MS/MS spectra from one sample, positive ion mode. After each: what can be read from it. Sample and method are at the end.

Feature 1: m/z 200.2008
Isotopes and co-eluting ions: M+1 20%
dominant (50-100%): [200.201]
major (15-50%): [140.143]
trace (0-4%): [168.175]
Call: C12H26NO+; most likely C12H25NO as [M+H]+. No structure assigned. It comes off at 1230 s. CE 21.
Peak assignments: m/z 140.143 C9H18N+ (C3H8O lost); m/z 200.201 C12H26NO+ precursor

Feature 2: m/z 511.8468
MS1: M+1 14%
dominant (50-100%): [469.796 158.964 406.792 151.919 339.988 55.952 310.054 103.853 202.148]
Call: Likely inorganic or metal-containing ion. It comes off at 1230 s. CE 21.

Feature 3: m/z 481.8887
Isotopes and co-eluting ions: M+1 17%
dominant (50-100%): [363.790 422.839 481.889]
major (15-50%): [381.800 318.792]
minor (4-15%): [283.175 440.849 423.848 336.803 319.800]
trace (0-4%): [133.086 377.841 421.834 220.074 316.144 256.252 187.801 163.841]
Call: Likely inorganic or metal-containing ion. It comes off at 1229 s. CE 21.

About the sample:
Source: Homo sapiens; human cytomegalovirus
Instrument: Thermo Orbitrap Exploris 240
Preparation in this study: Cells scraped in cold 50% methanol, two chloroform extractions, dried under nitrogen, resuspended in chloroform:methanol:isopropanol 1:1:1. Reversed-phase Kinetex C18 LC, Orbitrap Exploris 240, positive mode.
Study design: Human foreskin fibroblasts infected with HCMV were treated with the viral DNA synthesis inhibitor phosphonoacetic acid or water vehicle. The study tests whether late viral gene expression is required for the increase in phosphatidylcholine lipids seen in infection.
Material: cultured primary fibroblast cells
Treatment: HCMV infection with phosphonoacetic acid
Method: positive mode, reversed phase C18
Dose: 100 ug/mL
Time: 72 hours post infection
Strain: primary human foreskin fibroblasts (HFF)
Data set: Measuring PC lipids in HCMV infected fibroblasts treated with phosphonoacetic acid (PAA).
